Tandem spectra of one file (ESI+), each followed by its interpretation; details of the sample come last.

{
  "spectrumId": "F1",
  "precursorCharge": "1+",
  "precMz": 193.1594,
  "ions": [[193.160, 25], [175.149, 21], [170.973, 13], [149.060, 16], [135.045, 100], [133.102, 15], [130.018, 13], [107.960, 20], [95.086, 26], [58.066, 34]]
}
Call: Neutral losses: H2O to 175.149. Ion formula C13H21O+; adduct and structure open. A better scan would help confirm this. Much of the strong signal is not assigned to this ion. tR 4.1 min.

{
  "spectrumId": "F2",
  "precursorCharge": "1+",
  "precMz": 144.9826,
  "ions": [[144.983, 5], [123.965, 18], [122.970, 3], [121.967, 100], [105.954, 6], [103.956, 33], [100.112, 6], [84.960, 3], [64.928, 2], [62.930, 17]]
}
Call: Reads as inorganic or metal-containing ion. Estimated probability 0.80. tR 4.9 min.

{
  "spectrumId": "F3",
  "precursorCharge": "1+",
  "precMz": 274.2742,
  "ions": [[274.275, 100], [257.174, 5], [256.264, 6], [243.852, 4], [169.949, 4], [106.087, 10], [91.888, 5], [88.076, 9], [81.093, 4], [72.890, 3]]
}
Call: Neutral losses: H2O to 256.264. [M+H]+ of C16H35NO2; a weak lead is Lauryldiethanolamine, CCCCCCCCCCCCN(CCO)CCO or something close to it. tR 4.3 min.

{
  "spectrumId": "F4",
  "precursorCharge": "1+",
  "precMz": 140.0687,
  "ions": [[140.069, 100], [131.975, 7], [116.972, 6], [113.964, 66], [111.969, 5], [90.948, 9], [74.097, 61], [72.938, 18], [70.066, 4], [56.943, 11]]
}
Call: Reads as inorganic or metal-containing ion. A better scan would help confirm this. Estimated probability 0.78. tR 4.3 min.

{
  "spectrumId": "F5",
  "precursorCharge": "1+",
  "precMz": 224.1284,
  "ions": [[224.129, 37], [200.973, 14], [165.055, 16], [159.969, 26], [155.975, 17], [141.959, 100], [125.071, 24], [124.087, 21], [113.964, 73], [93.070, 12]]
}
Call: Neutral losses: C3H9N to 165.055. Best ion formula, uncertain: C12H18NO3+. The call may need more than this one scan. Much of the strong signal is not assigned to this ion. tR 4.3 min.

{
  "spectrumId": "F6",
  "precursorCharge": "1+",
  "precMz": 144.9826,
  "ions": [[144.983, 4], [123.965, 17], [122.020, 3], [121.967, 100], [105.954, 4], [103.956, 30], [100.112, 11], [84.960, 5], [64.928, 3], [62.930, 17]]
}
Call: Reads as inorganic or metal-containing ion. Estimated probability 0.80. tR 4.2 min.

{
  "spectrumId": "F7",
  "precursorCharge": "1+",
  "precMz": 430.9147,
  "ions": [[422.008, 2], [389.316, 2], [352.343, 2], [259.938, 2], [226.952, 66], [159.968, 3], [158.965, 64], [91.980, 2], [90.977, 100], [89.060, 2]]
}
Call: Reads as salt cluster ion (C6H6O12Na7+). Estimated probability 0.84. tR 4.7 min.

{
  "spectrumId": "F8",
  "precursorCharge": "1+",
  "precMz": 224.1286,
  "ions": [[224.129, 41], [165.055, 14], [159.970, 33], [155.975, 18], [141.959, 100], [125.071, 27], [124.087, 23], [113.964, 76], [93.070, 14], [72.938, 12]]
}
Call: Neutral losses: C3H9N to 165.055. Best ion formula, uncertain: C12H18NO3+. The call may need more than this one scan. Much of the strong signal is not assigned to this ion. tR 4.7 min.

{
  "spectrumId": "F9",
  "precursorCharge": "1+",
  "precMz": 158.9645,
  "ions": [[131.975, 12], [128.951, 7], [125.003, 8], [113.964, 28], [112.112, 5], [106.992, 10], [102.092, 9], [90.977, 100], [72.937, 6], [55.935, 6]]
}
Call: Reads as inorganic or metal-containing ion. A better scan would help confirm this. Estimated probability 0.78. tR 4.4 min.

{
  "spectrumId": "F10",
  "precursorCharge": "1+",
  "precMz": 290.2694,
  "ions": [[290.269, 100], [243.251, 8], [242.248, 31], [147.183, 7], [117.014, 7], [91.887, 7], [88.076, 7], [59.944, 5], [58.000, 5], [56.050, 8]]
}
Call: Best ion formula, uncertain: C16H36NO3+. Estimated probability 0.85. tR 4.4 min.
Structure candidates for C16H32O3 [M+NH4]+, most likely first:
  16-hydroxypalmitic acid, O=C(O)CCCCCCCCCCCCCCCO 30%
  not listed 70%

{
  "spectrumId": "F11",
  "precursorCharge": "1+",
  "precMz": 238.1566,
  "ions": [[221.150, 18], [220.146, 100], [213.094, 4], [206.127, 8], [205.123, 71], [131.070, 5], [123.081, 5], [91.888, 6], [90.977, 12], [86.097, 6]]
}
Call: Neutral losses: H2O to 220.146. Small ions: 86.097 C5H12N+. Ranked ion formulas (unconfirmed): C10H25NO3P+ (52% of fragment height); C12H20N3O2+ (52% of fragment height). The first would be C10H24NO3P as [M+H]+. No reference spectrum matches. tR 4.4 min.

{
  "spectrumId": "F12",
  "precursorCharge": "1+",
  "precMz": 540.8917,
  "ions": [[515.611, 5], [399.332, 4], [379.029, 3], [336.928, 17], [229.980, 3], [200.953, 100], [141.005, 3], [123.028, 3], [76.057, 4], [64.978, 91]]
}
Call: Reads as inorganic or metal-containing ion. Estimated probability 0.80. tR 4.5 min.

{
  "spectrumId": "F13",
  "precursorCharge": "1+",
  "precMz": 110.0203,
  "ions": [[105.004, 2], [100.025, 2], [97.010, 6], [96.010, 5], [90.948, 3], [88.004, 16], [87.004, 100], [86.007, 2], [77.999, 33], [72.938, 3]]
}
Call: Reads as magnesium adduct ion (MgC2H4N3O+). Estimated probability 0.91. tR 4.9 min.

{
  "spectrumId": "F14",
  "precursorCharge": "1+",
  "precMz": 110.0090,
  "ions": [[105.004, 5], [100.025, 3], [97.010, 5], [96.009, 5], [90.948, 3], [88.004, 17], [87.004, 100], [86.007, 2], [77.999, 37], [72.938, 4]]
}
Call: Reads as magnesium adduct ion (MgC3H4NO2+). Estimated probability 0.94. tR 4.3 min.

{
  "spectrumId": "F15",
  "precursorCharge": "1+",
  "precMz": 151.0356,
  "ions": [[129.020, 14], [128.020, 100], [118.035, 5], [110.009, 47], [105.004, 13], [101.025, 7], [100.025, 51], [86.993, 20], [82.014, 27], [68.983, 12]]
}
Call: Reads as magnesium adduct ion (MgC5H7N2O2+). Estimated probability 0.79. tR 4.9 min.

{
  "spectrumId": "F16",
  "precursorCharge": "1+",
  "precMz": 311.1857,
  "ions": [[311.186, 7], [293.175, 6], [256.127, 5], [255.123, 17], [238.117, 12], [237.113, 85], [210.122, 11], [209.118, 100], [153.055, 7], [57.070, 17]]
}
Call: Neutral losses: C4H8 to 255.123. Ion C17H27O5+, likely [M+H]+ of C17H26O5; structure open. Estimated probability 0.81. tR 4.5 min.

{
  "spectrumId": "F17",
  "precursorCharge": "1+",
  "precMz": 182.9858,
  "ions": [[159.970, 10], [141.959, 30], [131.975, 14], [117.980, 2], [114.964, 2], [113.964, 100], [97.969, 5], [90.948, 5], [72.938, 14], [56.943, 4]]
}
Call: Reads as inorganic or metal-containing ion. Estimated probability 0.80. tR 4.4 min.

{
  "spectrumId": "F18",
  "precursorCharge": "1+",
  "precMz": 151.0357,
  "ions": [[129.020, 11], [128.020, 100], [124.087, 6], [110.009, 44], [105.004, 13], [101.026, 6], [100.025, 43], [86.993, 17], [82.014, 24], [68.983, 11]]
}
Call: Reads as magnesium adduct ion (MgC5H7N2O2+). Estimated probability 0.79. tR 4.6 min.

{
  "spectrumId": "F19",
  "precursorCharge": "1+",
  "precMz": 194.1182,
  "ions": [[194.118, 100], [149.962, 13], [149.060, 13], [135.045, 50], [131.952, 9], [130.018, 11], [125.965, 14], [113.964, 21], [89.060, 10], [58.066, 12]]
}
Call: Neutral losses: C2H7N to 149.060, C3H9N to 135.045. Best ion formula, uncertain: C11H16NO2+. tR 4.8 min.

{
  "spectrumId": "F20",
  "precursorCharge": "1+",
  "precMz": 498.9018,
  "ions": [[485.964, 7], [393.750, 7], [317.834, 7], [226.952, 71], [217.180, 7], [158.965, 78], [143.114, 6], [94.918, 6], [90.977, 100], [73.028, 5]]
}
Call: Reads as salt cluster ion (C7H3O10F6Na6+). Estimated probability 0.96. tR 4.5 min.

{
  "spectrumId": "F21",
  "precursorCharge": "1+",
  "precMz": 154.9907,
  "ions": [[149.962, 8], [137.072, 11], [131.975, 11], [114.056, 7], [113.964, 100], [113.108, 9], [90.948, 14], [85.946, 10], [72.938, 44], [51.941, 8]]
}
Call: Reads as inorganic or metal-containing ion. Estimated probability 0.80. tR 4.2 min.

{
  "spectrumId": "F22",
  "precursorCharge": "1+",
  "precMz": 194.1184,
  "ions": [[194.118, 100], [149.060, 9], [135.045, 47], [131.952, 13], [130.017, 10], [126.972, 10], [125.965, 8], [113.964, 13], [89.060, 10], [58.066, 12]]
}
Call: Neutral losses: C2H7N to 149.060, C3H9N to 135.045. Ion C11H16NO2+, likely [M+H]+ of C11H15NO2; structure open. tR 4.5 min.

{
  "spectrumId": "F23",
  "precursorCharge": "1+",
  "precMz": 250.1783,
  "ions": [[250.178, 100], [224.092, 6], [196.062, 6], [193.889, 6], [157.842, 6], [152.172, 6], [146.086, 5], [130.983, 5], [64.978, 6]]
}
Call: Best ion formula, uncertain: C13H25NNaO2+. Another ion of the same compound would help confirm this. tR 4.5 min.

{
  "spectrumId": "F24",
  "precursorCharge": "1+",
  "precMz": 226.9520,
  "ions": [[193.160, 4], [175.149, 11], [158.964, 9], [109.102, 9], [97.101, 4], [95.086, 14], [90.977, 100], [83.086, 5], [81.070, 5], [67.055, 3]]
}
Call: Reads as salt cluster ion (C3H3O6Na4+). Estimated probability 0.97. tR 4.2 min.

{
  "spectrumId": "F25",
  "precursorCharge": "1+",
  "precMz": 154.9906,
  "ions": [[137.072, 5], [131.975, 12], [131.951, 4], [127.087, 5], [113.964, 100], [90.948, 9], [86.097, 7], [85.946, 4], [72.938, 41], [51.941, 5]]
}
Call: Reads as inorganic or metal-containing ion. Estimated probability 0.80. tR 4.8 min.

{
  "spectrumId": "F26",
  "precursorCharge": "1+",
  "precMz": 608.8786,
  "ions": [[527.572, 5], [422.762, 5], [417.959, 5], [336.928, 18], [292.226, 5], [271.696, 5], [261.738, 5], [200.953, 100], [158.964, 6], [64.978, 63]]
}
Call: Reads as inorganic or metal-containing ion. Estimated probability 0.80. tR 4.4 min.

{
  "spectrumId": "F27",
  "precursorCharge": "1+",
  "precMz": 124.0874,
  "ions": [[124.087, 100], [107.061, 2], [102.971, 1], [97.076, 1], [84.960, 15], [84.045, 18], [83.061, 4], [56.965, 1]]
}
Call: Neutral losses: NH3 to 107.061. Best ion formula, uncertain: C6H10N3+. tR 4.8 min.

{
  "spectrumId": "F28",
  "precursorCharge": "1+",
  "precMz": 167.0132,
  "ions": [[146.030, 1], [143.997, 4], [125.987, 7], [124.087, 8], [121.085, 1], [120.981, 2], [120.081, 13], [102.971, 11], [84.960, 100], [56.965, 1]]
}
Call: Reads as calcium adduct ion (CaC5H7N2O2+). Estimated probability 0.86. tR 4.2 min.

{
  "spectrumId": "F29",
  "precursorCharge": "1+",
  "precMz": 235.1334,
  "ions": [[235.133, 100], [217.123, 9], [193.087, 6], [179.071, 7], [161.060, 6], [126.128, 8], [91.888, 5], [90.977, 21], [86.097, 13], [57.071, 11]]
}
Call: Neutral losses: H2O to 217.123, C3H6 to 193.087, C4H8 to 179.071. Small ions: 126.128 C8H16N+, 86.097 C5H12N+, 57.071 C4H9+. Often a marker: 86.097 (leucine or isoleucine immonium); isomers are possible. No formula scored well. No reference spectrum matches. tR 4.7 min.

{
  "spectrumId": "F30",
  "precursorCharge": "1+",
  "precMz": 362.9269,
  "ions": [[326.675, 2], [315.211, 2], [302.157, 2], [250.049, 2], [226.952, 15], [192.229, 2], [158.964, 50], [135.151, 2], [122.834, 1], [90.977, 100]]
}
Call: Reads as salt cluster ion (C5H5O10Na6+). Estimated probability 0.94. tR 4.2 min.

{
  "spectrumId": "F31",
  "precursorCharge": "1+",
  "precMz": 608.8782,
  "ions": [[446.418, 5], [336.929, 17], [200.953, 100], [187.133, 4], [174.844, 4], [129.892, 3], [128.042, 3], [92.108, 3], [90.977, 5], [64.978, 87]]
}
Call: Reads as inorganic or metal-containing ion. Estimated probability 0.80. tR 4.8 min.

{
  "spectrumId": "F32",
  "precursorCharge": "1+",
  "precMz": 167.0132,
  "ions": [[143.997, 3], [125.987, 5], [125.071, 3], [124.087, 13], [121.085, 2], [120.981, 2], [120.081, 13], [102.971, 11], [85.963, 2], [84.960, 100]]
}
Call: Reads as calcium adduct ion (CaC5H7N2O2+). Estimated probability 0.86. tR 4.9 min.

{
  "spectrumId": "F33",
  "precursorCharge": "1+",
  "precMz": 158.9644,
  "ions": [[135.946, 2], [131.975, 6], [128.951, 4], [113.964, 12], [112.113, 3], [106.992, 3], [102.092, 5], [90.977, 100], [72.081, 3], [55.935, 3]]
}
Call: Reads as inorganic or metal-containing ion. A better scan would help confirm this. Estimated probability 0.78. tR 4.9 min.

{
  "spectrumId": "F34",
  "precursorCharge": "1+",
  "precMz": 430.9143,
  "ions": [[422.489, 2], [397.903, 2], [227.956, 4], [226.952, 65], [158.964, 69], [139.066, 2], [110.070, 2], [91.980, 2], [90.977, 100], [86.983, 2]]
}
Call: Reads as inorganic or metal-containing ion. Estimated probability 0.80. tR 4.3 min.

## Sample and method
Instrument: Q Exactive
Run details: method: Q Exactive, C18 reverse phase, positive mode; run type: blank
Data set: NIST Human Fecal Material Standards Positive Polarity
